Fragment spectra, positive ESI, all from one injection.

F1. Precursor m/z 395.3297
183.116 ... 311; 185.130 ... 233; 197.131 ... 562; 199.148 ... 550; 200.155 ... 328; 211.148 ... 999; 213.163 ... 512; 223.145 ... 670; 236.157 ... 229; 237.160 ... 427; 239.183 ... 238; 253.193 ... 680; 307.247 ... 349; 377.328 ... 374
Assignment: Ion formula probably C28H43O+. This scan alone may not settle the call. It comes off at 470 s.

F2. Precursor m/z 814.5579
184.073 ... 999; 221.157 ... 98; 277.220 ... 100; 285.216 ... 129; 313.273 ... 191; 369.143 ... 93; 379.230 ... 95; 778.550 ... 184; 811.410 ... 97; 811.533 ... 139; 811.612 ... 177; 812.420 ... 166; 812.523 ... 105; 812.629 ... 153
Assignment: Ion formula probably C44H81NO10P+. Likely class: Glycerophospholipids. It comes off at 457 s.
Assigned peaks: 313.273 C19H37O3+; 184.073 C5H15NO4P+

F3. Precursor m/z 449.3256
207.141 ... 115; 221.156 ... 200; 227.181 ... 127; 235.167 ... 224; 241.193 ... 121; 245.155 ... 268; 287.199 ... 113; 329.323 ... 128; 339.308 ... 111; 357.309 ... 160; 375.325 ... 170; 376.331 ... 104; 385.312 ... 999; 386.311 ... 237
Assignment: Ion formula probably C27H45O5+. It comes off at 442 s.

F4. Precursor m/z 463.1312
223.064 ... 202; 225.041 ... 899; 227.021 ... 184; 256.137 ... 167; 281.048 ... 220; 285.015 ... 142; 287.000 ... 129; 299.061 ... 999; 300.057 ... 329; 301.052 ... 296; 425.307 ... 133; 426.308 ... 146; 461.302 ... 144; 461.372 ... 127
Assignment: No confident formula. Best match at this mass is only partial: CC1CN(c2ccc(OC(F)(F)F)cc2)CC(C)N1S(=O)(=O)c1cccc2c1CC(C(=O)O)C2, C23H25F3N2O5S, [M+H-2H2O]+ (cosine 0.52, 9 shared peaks). It comes off at 471 s.

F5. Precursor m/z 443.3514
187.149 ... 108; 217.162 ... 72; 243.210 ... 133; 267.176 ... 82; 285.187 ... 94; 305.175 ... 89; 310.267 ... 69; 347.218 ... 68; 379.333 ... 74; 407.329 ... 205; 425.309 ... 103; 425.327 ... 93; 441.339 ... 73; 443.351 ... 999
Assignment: Ion formula C29H47O3+; adduct and structure open. It comes off at 476 s.

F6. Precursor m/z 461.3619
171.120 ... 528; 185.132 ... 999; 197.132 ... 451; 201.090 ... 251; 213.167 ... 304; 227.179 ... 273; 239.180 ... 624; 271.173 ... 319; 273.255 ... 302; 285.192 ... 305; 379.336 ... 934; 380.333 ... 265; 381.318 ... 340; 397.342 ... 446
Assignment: Ion formula C29H49O4+; adduct and structure open. Much of the strong signal is not assigned to this ion. It comes off at 481 s.

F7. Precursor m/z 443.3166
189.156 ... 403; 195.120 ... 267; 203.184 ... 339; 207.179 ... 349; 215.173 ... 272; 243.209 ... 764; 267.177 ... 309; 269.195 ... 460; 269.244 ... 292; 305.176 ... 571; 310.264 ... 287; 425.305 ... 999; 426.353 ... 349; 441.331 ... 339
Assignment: Ion formula probably C28H43O4+. This scan alone may not settle the call. It comes off at 478 s.

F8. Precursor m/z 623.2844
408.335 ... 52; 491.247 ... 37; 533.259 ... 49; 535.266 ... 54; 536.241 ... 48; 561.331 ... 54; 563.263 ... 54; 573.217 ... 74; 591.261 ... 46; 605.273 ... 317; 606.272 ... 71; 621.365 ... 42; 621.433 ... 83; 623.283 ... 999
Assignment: Ion formula probably C36H39N4O6+. This scan alone may not settle the call. It comes off at 492 s.

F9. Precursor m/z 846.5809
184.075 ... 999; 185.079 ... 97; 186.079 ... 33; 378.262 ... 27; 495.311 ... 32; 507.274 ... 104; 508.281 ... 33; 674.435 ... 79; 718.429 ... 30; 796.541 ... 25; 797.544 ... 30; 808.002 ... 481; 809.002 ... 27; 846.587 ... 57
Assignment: Ion formula probably C45H85NO11P+. This scan alone may not settle the call. It comes off at 462 s.
Assigned peaks: 846.587 C45H85NO11P+ (precursor); 184.075 C12H10NO+

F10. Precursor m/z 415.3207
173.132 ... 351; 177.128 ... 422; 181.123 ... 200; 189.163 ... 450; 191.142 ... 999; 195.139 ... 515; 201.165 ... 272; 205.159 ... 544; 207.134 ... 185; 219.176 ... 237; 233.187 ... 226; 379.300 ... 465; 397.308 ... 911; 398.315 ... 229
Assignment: Ion formula C27H43O3+; adduct and structure open. This scan alone may not settle the call. It comes off at 451 s.
Assigned peaks: 397.308 C27H41O2+ loss of H2O; 379.300 C27H39O+ loss of 2 H2O; 205.159 C14H21O+; 195.139 C12H19O2+; 191.142 C13H19O+; 189.163 C14H21+; 181.123 C11H17O2+; 177.128 C12H17O+; 173.132 C13H17+

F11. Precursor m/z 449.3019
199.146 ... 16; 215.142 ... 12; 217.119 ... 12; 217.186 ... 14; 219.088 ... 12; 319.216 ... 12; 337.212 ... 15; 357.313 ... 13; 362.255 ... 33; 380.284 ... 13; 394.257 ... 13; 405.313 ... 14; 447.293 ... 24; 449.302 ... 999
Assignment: Ion formula probably C28H42NaO3+. This ion alone may not settle the call. It comes off at 489 s.

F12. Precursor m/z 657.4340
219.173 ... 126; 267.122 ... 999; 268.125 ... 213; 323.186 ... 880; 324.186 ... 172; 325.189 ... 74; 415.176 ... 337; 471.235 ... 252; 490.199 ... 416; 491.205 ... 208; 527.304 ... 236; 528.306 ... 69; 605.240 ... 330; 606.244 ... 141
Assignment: [M+H]+ of C39H60O8; best candidate, uncertain: CC(C)(C)c1cc(CCC(=O)OCC(CO)(CO)COC(=O)CCc2cc(C(C)(C)C)c(O)c(C(C)(C)C)c2)cc(C(C)(C)C)c1O. Likely class: Benzene and substituted derivatives. It comes off at 493 s.
Chance of each structure for C39H60O8 [M+H]+: CC(C)(C)c1cc(CCC(=O)OCC(CO)(CO)COC(=O)CCc2cc(C(C)(C)C)c(O)c(C(C)(C)C)c2)cc(C(C)(C)C)c1O, p=56%; CC(C)(C)c1cc(CCC(=O)OCC(C)(COC(=O)CCc2cc(C(C)(C)C)c(O)c(C(C)(C)C)c2)C(O)O)cc(C(C)(C)C)c1O, p=3%; not listed, p=41%
Assigned peaks: 415.176 C23H27O7+; 323.186 C18H27O5+; 267.122 C14H19O5+; 219.173 C15H23O+

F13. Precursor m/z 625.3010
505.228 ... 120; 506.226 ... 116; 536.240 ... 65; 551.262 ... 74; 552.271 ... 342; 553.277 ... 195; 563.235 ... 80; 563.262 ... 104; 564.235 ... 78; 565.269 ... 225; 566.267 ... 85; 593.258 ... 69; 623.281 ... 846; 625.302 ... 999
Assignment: Ion formula probably C36H41N4O6+. This scan alone may not settle the call. It comes off at 477 s.

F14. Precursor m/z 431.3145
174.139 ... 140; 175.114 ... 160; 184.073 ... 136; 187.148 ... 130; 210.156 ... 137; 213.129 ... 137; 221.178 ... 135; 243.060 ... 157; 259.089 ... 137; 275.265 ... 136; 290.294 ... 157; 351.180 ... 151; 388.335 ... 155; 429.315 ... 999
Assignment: Ion formula probably C27H43O4+. Much of the strong signal is not assigned to this ion. It comes off at 444 s.

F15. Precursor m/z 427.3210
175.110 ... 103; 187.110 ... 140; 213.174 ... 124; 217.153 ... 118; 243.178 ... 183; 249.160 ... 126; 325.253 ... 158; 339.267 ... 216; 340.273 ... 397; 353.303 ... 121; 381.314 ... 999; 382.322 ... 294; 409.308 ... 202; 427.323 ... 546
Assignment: Ion formula probably C28H43O3+. It comes off at 489 s.
Assigned peaks: 427.323 C28H43O3+ (precursor); 409.308 C28H41O2+ loss of H2O; 382.322 C27H42O+•; 381.314 C27H41O+ loss of CH2O2; 339.267 C24H35O+ loss of C4H8O2; 325.253 C23H33O+

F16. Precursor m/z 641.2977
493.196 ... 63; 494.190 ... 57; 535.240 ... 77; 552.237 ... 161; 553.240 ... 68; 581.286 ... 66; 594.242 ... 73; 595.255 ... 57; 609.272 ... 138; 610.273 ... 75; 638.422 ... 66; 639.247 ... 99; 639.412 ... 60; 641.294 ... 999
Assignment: Losses from the precursor: CH4O to 609.272, C2H6O to 595.255. No confident formula. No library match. It comes off at 469 s.

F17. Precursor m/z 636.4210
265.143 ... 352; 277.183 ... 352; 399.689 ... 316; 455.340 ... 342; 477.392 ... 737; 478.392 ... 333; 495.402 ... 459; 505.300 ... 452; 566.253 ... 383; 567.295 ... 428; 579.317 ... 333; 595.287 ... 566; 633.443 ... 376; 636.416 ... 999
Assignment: Ion formula probably C32H63NO9P+. This scan alone may not settle the call. It comes off at 454 s.

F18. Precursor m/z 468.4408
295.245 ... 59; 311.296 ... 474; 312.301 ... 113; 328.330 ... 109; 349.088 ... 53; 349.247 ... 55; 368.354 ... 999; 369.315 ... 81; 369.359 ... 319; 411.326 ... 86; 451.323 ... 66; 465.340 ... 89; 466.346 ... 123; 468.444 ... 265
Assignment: Ion formula probably C29H58NO3+. It comes off at 483 s.

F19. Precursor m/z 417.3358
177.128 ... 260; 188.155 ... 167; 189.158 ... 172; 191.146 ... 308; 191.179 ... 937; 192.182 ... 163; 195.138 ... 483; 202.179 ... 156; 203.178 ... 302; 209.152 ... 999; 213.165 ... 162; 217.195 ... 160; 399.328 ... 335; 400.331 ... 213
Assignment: Ion C27H45O3+, likely [M+H]+ of C27H44O3; structure open. It comes off at 449 s.

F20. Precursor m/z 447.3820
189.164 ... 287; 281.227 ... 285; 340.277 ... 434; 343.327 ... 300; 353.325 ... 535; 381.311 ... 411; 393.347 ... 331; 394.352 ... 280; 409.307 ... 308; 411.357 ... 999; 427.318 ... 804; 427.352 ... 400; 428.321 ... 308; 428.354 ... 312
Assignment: Ion formula probably C29H51O3+. Much of the strong signal is not assigned to this ion. It comes off at 481 s.

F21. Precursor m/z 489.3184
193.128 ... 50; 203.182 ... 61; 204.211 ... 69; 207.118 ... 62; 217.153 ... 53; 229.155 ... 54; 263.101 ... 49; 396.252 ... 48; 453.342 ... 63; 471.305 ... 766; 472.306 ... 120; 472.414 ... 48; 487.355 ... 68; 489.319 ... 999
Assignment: Ion formula probably C27H46NaO6+. It comes off at 443 s.

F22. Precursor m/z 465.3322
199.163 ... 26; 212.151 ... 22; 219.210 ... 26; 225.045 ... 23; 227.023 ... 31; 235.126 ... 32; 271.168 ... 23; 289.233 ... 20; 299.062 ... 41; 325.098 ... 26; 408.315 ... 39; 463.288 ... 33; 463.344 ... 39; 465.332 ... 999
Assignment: Ion formula C29H46NaO3+; adduct and structure open. This ion alone may not settle the call. It comes off at 476 s.

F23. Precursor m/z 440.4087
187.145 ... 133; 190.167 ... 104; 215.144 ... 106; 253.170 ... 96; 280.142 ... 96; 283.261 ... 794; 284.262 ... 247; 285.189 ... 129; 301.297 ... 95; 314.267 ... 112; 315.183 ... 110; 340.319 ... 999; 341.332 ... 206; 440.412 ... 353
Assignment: Ion formula C27H54NO3+; adduct and structure open. This scan alone may not settle the call. It comes off at 440 s.

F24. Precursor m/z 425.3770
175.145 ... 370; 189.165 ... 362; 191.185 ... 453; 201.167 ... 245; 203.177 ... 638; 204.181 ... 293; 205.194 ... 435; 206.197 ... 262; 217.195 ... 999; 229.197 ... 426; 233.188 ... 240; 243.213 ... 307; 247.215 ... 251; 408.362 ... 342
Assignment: Ion formula C30H49O+; adduct and structure open. Much of the strong signal is not assigned to this ion. It comes off at 498 s.

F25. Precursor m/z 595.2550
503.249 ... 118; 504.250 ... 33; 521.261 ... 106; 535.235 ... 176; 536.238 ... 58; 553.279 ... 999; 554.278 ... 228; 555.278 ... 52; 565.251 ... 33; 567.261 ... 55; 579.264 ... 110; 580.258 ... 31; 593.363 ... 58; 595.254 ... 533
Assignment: Ion formula probably C34H35N4O6+. This scan alone may not settle the call. Much of the strong signal is not assigned to this ion. It comes off at 458 s.

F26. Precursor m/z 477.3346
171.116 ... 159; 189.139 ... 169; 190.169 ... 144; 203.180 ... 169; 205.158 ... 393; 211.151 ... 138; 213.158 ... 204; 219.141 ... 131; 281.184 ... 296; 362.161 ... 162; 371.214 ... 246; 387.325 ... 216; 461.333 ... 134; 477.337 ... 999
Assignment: No confident formula. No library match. It comes off at 459 s.

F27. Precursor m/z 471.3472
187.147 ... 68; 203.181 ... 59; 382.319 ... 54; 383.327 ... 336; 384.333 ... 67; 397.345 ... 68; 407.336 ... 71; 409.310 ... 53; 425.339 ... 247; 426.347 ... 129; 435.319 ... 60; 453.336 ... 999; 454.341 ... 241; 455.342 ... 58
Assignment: Ion C30H47O4+, likely [M+H]+ of C30H46O4; structure open. It comes off at 475 s.
Chance of each structure for C30H46O4 [M+H]+: CC1(C)CCC2(C)CCC3(C)C(=CC4OC(=O)CC5(C)C(C(C)(C)C(=O)O)CCC3(C)C45)C2C1, p=9%; enoxolone, CC1(C(=O)O)CCC2(C)CCC3(C)C(=CC(=O)C4C5(C)CCC(O)C(C)(C)C5CCC43C)C2C1, p=4%; not listed, p=87%
Assigned peaks: 453.336 C30H45O3+ loss of H2O; 426.347 C29H46O2+•; 425.339 C29H45O2+ loss of CH2O2; 409.310 C28H41O2+ loss of C2H6O2; 397.345 C28H45O+ loss of C2H2O3; 187.147 C14H19+

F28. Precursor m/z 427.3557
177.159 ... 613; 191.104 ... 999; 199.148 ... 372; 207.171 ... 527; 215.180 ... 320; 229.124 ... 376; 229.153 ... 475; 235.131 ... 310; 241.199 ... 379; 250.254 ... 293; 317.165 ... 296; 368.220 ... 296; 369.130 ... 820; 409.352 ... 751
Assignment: Ion formula C29H47O2+; adduct and structure open. This scan alone may not settle the call. Much of the strong signal is not assigned to this ion. It comes off at 444 s.

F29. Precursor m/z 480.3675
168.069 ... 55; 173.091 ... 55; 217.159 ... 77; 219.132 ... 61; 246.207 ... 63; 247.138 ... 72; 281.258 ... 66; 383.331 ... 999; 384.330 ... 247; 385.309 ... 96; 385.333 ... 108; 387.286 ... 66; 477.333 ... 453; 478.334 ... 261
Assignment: Ion formula probably C28H50NO5+. This ion alone may not settle the call. It comes off at 485 s.

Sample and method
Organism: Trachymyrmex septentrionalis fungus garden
Acquired on: maXis
Sample: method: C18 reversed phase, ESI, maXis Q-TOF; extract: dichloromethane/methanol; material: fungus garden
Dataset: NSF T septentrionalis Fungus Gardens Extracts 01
